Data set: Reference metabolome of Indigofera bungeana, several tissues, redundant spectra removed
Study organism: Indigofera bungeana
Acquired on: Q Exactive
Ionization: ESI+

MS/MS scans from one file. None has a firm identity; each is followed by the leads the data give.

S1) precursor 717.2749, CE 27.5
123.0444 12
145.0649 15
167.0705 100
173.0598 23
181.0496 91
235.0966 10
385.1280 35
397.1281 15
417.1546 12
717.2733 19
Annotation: Tentative composition C36H45O15+.
Peak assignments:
123.0444 = C7H7O2+
145.0649 = C10H9O+
167.0705 = C9H11O3+
173.0598 = C11H9O2+
181.0496 = C9H9O4+
235.0966 = C13H15O4+
385.1280 = C21H21O7+
397.1281 = C22H21O7+
417.1546 = C22H25O8+
717.2733 = C36H45O15+ precursor

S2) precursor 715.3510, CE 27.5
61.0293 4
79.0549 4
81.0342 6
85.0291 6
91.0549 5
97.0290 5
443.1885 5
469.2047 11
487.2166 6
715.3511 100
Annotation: Tentative composition C33H56NaO15+.
Peak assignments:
61.0293 = C2H5O2+
79.0549 = C6H7+
81.0342 = C5H5O+
85.0291 = C4H5O2+
91.0549 = C7H7+
97.0290 = C5H5O2+
443.1885 = C19H32NaO10+
469.2047 = C21H34NaO10+
715.3511 = C33H56NaO15+ precursor

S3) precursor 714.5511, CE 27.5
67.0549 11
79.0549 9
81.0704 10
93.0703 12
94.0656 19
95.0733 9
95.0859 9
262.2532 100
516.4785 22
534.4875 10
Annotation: A weak lead: HexCer 34:2;O3, C40H75NO9, [M+H]+.
Peak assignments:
67.0549 = C5H7+
79.0549 = C6H7+
81.0704 = C6H9+
93.0703 = C7H9+
94.0656 = C6H8N+
95.0859 = C7H11+
262.2532 = C18H32N+
516.4785 = C34H62NO2+
534.4875 = C34H64NO3+

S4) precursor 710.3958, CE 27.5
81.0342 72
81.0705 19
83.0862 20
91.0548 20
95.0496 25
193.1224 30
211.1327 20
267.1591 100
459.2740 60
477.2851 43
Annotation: Small ions: 95.0496 C6H7O+, 91.0548 C7H7+. Possible markers: 91.0548 (benzyl or tropylium). Formula: undetermined. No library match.

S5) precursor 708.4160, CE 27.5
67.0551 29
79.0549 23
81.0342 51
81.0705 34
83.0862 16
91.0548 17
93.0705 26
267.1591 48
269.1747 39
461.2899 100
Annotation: Tentative composition C34H62NO14+.
Peak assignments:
67.0551 = C5H7+
79.0549 = C6H7+
81.0342 = C5H5O+
81.0705 = C6H9+
83.0862 = C6H11+
91.0548 = C7H7+
93.0705 = C7H9+
267.1591 = C15H23O4+
269.1747 = C15H25O4+

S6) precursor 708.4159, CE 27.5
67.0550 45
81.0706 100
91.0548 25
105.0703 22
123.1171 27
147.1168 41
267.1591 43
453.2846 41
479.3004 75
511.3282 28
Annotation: C34H62NO14+; most likely C34H58O14 as [M+NH4]+. No structure assigned.
Peak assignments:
67.0550 = C5H7+
81.0706 = C6H9+
91.0548 = C7H7+
105.0703 = C8H9+
123.1171 = C9H15+
147.1168 = C11H15+
267.1591 = C15H23O4+
453.2846 = C25H41O7+
511.3282 = C28H47O8+

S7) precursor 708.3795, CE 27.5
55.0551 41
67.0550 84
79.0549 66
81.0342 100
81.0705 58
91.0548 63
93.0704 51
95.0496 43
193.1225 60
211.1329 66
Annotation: C33H58NO15+; most likely C33H54O15 as [M+NH4]+. No structure assigned.
Peak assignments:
55.0551 = C4H7+
67.0550 = C5H7+
79.0549 = C6H7+
81.0342 = C5H5O+
81.0705 = C6H9+
91.0548 = C7H7+
93.0704 = C7H9+
95.0496 = C6H7O+
193.1225 = C12H17O2+
211.1329 = C12H19O3+

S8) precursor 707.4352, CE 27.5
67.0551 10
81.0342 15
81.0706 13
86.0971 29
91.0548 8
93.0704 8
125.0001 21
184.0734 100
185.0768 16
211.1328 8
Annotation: Small ions: 91.0548 C7H7+. Formula: undetermined. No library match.

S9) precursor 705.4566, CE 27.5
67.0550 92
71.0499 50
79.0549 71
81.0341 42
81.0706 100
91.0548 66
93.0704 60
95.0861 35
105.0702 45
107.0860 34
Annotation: Small ions: 107.0860 C8H11+, 105.0702 C8H9+, 95.0861 C7H11+, 93.0704 C7H9+, 91.0548 C7H7+. Possible markers: 91.0548 (benzyl or tropylium). Formula: undetermined. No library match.

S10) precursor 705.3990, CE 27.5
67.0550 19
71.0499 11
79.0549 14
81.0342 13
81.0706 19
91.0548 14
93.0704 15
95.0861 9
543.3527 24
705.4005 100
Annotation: Small ions: 93.0704 C7H9+, 91.0548 C7H7+. Possible markers: 91.0548 (benzyl or tropylium). Formula: undetermined. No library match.

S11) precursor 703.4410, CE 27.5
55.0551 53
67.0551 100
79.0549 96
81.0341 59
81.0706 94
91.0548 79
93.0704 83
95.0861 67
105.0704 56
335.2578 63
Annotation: Small ions: 95.0861 C7H11+, 93.0704 C7H9+. Formula: undetermined. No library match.

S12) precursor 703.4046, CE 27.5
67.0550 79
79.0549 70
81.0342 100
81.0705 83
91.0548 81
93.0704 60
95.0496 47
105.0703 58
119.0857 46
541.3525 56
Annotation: Losses from the precursor: C6H10O5 to 541.3525. Small ions: 119.0857 C9H11+, 105.0703 C8H9+, 95.0496 C6H7O+, 91.0548 C7H7+. Possible markers: 91.0548 (benzyl or tropylium). Formula: undetermined. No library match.

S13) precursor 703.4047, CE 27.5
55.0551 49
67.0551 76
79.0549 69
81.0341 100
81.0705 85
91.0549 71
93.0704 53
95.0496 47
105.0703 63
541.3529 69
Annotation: Losses from the precursor: C6H10O5 to 541.3529. Small ions: 105.0703 C8H9+, 95.0496 C6H7O+, 93.0704 C7H9+. Formula: undetermined. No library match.

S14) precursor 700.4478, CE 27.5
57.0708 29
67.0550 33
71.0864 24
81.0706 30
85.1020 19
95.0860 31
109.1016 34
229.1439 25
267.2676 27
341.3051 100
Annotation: Tentative composition C33H66NO14+.
Peak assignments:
57.0708 = C4H9+
67.0550 = C5H7+
71.0864 = C5H11+
81.0706 = C6H9+
85.1020 = C6H13+
95.0860 = C7H11+
109.1016 = C8H13+
229.1439 = C12H21O4+
267.2676 = C18H35O+
341.3051 = C21H41O3+

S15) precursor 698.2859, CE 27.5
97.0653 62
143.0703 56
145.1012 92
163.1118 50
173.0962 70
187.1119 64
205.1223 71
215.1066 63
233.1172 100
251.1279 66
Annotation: Candidate ion formulas, none certain: C29H48NO18+ (92% of fragment height). If right, neutral C29H44O18, [M+NH4]+. Assuming C29H48NO18+: fragments: 251.1279 C14H19O4+, 233.1172 C14H17O3+, 215.1066 C14H15O2+, 205.1223 C13H17O2+, 187.1119 C13H15O+, 173.0962 C12H13O+, 163.1118 C11H15O+, 145.1012 C11H13+, 143.0703 C7H11O3+, 97.0653 C6H9O+. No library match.

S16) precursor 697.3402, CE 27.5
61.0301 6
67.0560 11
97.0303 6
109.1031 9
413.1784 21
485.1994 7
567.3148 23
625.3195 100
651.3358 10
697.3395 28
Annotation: Losses from the precursor: CH2O2 to 651.3358. Candidate ion formulas, none certain: C33H54NaO14+ (64% of fragment height). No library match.

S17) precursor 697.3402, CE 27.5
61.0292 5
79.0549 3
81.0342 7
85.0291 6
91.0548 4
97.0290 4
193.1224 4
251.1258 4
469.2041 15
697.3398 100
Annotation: A weak lead: MGDG 24:4;O4, C33H54O14, [M+Na]+.
Peak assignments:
61.0292 = C2H5O2+
79.0549 = C6H7+
81.0342 = C5H5O+
85.0291 = C4H5O2+
91.0548 = C7H7+
97.0290 = C5H5O2+
193.1224 = C12H17O2+
251.1258 = C12H20NaO4+
469.2041 = C21H34NaO10+
697.3398 = C33H54NaO14+ precursor

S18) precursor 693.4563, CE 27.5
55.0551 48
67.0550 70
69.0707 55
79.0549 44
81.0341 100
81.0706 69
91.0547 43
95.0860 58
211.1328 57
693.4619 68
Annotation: Small ions: 95.0860 C7H11+, 91.0547 C7H7+. Possible markers: 91.0547 (benzyl or tropylium). Formula: undetermined. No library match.

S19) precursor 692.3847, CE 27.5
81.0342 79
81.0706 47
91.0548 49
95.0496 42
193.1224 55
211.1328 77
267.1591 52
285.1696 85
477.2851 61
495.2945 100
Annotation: A weak lead: MGDG 24:4;O4, C33H54O14, [M+NH4]+.
Peak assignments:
81.0342 = C5H5O+
81.0706 = C6H9+
91.0548 = C7H7+
95.0496 = C6H7O+
193.1224 = C12H17O2+
211.1328 = C12H19O3+
267.1591 = C15H23O4+
285.1696 = C15H25O5+
495.2945 = C27H43O8+

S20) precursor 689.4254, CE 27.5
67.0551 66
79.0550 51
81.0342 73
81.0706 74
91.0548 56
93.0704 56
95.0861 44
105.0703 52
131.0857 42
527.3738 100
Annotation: Losses from the precursor: C6H10O5 to 527.3738. Small ions: 131.0857 C10H11+, 105.0703 C8H9+, 95.0861 C7H11+, 93.0704 C7H9+. Formula: undetermined. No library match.

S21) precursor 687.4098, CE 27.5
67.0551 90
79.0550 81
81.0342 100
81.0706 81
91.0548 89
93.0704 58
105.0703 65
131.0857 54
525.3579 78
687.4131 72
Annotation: Losses from the precursor: C6H10O5 to 525.3579. Small ions: 131.0857 C10H11+, 105.0703 C8H9+, 93.0704 C7H9+. Formula: undetermined. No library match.

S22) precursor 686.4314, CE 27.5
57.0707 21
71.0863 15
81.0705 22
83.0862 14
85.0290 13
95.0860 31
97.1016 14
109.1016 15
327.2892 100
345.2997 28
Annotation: Tentative composition C32H64NO14+.
Peak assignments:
57.0707 = C4H9+
71.0863 = C5H11+
81.0705 = C6H9+
83.0862 = C6H11+
85.0290 = C4H5O2+
95.0860 = C7H11+
97.1016 = C7H13+
109.1016 = C8H13+
327.2892 = C20H39O3+
345.2997 = C20H41O4+

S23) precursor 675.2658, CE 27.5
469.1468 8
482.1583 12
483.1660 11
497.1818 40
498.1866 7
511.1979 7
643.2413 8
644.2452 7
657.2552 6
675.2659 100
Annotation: Losses from the precursor: H2O to 657.2552, CH4O to 643.2413. Candidate ion formulas, none certain: C32H40FN4O11+ (94% of fragment height); C35H39N4O10+ (91% of fragment height). If right, neutral C32H39FN4O11, [M+H]+. Assuming C32H40FN4O11+: fragments: 657.2552 C32H38FN4O10+, 643.2413 C31H36FN4O10+, 469.1468 C20H25N2O11+. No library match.

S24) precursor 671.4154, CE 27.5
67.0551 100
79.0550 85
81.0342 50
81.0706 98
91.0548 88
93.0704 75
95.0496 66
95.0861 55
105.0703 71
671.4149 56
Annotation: Small ions: 105.0703 C8H9+, 95.0496 C6H7O+, 93.0704 C7H9+. Formula: undetermined. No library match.

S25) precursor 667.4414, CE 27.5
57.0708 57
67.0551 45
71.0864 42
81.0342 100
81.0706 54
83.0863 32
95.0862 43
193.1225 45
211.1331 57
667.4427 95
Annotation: Formula: undetermined. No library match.

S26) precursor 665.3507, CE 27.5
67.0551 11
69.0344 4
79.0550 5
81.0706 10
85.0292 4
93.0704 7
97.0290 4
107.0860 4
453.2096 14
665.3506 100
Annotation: C33H54NaO12+; most likely C33H54O12 as [M+Na]+. No structure assigned.
Peak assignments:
67.0551 = C5H7+
69.0344 = C4H5O+
79.0550 = C6H7+
81.0706 = C6H9+
85.0292 = C4H5O2+
93.0704 = C7H9+
97.0290 = C5H5O2+
107.0860 = C8H11+
453.2096 = C21H34NaO9+
665.3506 = C33H54NaO12+ precursor

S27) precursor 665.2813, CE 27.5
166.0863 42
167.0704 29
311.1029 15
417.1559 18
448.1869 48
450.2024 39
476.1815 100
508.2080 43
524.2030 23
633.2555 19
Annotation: Losses from the precursor: CH4O to 633.2555. Small ions: 167.0704 C9H11O3+, 166.0863 C9H12NO2+. Candidate ion formulas, none certain: C34H41N4O10+ (92% of fragment height). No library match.

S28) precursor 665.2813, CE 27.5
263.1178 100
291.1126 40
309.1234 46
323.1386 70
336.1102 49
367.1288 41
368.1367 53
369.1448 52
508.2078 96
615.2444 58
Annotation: C34H41N4O10+; most likely C34H40N4O10 as [M+H]+. No structure assigned.
Peak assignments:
263.1178 = C17H15N2O+
291.1126 = C18H15N2O2+
309.1234 = C18H17N2O3+
323.1386 = C19H19N2O3+
336.1102 = C19H16N2O4+•
367.1288 = C20H19N2O5+
368.1367 = C20H20N2O5+•
369.1448 = C20H21N2O5+
508.2078 = C27H30N3O7+
615.2444 = C33H35N4O8+ (loss of CH6O2)

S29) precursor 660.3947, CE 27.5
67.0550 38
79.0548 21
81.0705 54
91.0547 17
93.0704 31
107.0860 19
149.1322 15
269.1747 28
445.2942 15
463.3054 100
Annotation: C33H58NO12+; most likely C33H54O12 as [M+NH4]+. No structure assigned.
Peak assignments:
67.0550 = C5H7+
79.0548 = C6H7+
81.0705 = C6H9+
91.0547 = C7H7+
93.0704 = C7H9+
107.0860 = C8H11+
149.1322 = C11H17+
269.1747 = C15H25O4+
463.3054 = C27H43O6+

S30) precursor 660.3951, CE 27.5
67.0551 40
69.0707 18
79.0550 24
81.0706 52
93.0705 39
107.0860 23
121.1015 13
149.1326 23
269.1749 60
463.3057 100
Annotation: C33H58NO12+; most likely C33H54O12 as [M+NH4]+. No structure assigned.
Peak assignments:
67.0551 = C5H7+
69.0707 = C5H9+
79.0550 = C6H7+
81.0706 = C6H9+
93.0705 = C7H9+
107.0860 = C8H11+
121.1015 = C9H13+
149.1326 = C11H17+
269.1749 = C15H25O4+
463.3057 = C27H43O6+

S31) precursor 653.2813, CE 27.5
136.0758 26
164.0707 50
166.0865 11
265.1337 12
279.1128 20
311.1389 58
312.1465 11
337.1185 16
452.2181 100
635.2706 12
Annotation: Losses from the precursor: H2O to 635.2706. Small ions: 166.0865 C9H12NO2+, 136.0758 C8H10NO+. Possible markers: 136.0758 (tyrosine immonium). Candidate ion formulas, none certain: C33H41N4O10+ (97% of fragment height). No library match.

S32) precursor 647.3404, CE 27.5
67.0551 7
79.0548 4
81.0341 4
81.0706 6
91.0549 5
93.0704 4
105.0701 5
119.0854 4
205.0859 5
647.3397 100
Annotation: C33H52NaO11+; most likely C33H52O11 as [M+Na]+. No structure assigned.
Peak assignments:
67.0551 = C5H7+
79.0548 = C6H7+
81.0341 = C5H5O+
81.0706 = C6H9+
91.0549 = C7H7+
93.0704 = C7H9+
105.0701 = C8H9+
119.0854 = C9H11+
205.0859 = C12H13O3+
647.3397 = C33H52NaO11+ precursor

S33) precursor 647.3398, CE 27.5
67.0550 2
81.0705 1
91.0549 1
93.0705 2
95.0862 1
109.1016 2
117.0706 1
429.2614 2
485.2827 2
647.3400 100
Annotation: C33H52NaO11+; most likely C33H52O11 as [M+Na]+. No structure assigned.
Peak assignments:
67.0550 = C5H7+
81.0705 = C6H9+
91.0549 = C7H7+
93.0705 = C7H9+
95.0862 = C7H11+
109.1016 = C8H13+
117.0706 = C9H9+
429.2614 = C24H38NaO5+
647.3400 = C33H52NaO11+ precursor

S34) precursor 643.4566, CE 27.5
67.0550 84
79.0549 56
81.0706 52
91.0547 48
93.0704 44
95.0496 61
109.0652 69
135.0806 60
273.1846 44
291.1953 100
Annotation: Tentative composition C39H63O7+.
Peak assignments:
67.0550 = C5H7+
79.0549 = C6H7+
81.0706 = C6H9+
91.0547 = C7H7+
93.0704 = C7H9+
95.0496 = C6H7O+
109.0652 = C7H9O+
135.0806 = C9H11O+
273.1846 = C18H25O2+
291.1953 = C18H27O3+
